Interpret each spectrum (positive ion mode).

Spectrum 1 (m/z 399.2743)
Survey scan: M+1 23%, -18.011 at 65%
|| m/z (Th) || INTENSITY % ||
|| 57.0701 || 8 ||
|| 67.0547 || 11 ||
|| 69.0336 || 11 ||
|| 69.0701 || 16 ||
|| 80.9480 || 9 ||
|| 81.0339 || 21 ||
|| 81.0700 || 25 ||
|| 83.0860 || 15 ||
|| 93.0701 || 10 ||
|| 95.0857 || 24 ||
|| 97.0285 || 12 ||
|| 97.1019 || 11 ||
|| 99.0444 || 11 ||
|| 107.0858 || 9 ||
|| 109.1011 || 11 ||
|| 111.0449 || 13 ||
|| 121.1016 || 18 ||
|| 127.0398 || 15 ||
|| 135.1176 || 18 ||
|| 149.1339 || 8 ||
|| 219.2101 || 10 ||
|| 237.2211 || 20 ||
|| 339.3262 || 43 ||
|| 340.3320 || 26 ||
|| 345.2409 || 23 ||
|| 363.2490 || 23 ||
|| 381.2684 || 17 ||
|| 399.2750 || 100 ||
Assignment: Ion formula C22H39O6+; adduct and structure open. Elutes at 15.4 min. Energy setting: 32.
Annotated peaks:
- 399.2750 precursor
- 237.2211 C16H29O+ (loss of C6H10O5)
- 219.2101 C16H27+ (loss of C6H12O6)
- 135.1176 C10H15+
- 127.0398 C6H7O3+
- 121.1016 C9H13+
- 111.0449 C6H7O2+
- 109.1011 C8H13+
- 107.0858 C8H11+
- 99.0444 C5H7O2+
- 97.1019 C7H13+
- 97.0285 C5H5O2+
- 95.0857 C7H11+
- 93.0701 C7H9+
- 83.0860 C6H11+
- 81.0700 C6H9+
- 81.0339 C5H5O+
- 69.0701 C5H9+
- 69.0336 C4H5O+
- 67.0547 C5H7+
- 57.0701 C4H9+

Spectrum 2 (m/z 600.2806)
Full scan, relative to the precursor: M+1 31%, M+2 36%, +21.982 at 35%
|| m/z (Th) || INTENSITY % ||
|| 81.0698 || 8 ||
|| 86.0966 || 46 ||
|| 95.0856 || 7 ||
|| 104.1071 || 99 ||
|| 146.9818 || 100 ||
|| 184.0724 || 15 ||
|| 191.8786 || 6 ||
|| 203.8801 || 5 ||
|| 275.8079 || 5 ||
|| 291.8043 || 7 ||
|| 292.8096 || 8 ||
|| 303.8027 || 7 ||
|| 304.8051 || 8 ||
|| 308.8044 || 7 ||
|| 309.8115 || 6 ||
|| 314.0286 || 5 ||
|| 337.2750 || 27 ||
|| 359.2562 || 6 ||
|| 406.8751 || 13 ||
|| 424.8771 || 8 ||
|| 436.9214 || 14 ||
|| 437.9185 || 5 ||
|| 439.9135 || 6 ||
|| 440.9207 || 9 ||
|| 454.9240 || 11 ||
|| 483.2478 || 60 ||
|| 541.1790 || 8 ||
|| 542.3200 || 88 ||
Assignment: Small ions: 104.1071 C5H14NO+, 95.0856 C7H11+, 86.0966 C5H12N+, 81.0698 C6H9+. Commonly read as 104.1071 (choline), though other structures fit. Formula: undetermined. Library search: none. Elutes at 15.3 min. Energy setting: 32.

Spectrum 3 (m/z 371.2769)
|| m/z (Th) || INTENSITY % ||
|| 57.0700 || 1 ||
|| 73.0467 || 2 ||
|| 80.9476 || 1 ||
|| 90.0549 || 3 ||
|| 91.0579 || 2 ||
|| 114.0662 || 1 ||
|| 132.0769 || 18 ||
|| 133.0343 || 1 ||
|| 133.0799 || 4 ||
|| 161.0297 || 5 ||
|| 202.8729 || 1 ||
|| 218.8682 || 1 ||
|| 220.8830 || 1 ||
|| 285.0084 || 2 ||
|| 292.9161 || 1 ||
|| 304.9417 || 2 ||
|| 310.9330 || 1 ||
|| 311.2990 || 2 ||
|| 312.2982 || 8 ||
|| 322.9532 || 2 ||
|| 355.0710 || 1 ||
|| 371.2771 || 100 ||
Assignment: Small ions: 114.0662 C4H8N3O+, 90.0549 C3H8NO2+. Formula: undetermined. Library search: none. The spectrum may be mixed. Elutes at 15.4 min. Energy setting: 32.

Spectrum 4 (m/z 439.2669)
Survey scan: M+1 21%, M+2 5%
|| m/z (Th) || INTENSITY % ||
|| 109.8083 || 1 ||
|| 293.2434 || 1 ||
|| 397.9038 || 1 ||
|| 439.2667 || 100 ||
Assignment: Tentative composition C22H40NaO7+. A better scan would help confirm this. Elutes at 15.3 min. Energy setting: 32.

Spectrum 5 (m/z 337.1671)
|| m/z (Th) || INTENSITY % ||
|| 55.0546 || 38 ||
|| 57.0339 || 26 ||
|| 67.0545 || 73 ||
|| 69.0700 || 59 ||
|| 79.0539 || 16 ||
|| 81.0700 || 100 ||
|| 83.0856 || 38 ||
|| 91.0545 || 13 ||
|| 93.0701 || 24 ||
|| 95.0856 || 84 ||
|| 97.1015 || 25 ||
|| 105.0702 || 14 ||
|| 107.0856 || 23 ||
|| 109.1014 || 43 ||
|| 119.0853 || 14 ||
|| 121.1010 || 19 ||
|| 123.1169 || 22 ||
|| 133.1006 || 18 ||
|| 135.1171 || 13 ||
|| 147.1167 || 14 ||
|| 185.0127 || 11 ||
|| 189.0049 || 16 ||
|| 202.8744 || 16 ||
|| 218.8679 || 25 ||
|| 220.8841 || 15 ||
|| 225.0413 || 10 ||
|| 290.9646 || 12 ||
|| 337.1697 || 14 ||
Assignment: Small ions: 147.1167 C11H15+, 135.1171 C10H15+, 123.1169 C9H15+, 121.1010 C9H13+, 119.0853 C9H11+, 109.1014 C8H13+, 107.0856 C8H11+, 105.0702 C8H9+, 97.1015 C7H13+, 95.0856 C7H11+, 93.0701 C7H9+, 91.0545 C7H7+, 83.0856 C6H11+, 81.0700 C6H9+, 79.0539 C6H7+, 69.0700 C5H9+, 67.0545 C5H7+, 57.0339 C3H5O+, 55.0546 C4H7+. Candidate ion formulas, none certain: C18H26ClN2O2+, score 0.22. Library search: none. The spectrum may be mixed. Elutes at 15.3 min. Energy setting: 32.

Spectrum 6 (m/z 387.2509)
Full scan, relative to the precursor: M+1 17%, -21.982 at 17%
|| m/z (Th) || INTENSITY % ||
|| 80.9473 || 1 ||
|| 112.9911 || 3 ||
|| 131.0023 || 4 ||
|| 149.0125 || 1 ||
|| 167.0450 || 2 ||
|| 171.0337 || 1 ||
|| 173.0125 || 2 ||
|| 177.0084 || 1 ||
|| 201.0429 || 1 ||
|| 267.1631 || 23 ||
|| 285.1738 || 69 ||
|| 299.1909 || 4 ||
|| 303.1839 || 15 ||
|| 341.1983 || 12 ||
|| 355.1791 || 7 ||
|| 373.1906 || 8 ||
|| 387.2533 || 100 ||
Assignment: Tentative composition C22H36NaO4+. This ion alone may not settle the call. Some main peaks are unassigned, so the spectrum may be mixed. Elutes at 15.4 min. Energy setting: 32.

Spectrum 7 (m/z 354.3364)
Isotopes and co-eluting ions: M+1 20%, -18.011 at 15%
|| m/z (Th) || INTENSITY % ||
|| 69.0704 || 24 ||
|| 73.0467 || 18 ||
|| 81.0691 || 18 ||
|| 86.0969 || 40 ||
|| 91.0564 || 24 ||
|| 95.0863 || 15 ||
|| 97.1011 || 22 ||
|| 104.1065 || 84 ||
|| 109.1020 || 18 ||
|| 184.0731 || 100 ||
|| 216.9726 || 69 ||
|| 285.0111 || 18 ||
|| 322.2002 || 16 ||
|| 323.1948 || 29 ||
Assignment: Small ions: 104.1065 C5H14NO+, 97.1011 C7H13+, 86.0969 C5H12N+, 69.0704 C5H9+. Commonly read as 104.1065 (choline), though other structures fit. Formula: undetermined. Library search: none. Elutes at 15.3 min. Energy setting: 32.

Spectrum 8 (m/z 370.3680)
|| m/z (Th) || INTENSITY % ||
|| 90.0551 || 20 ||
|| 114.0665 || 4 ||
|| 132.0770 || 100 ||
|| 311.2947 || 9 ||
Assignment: Tentative composition C23H48NO2+. Some main peaks are unassigned, so the spectrum may be mixed. The spectrum may be mixed. Elutes at 15.3 min. Energy setting: 32.

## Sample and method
Source: Homo sapiens
MS platform: Thermo Q Exactive HF-X Orbitrap
Run details: run type: standard; material: NIST SRM 1950 blood plasma; chromatography: Reversed phase; Acquity UPLC HSS T3 C18 (100 x 2.1mm, 1.8um)
Study: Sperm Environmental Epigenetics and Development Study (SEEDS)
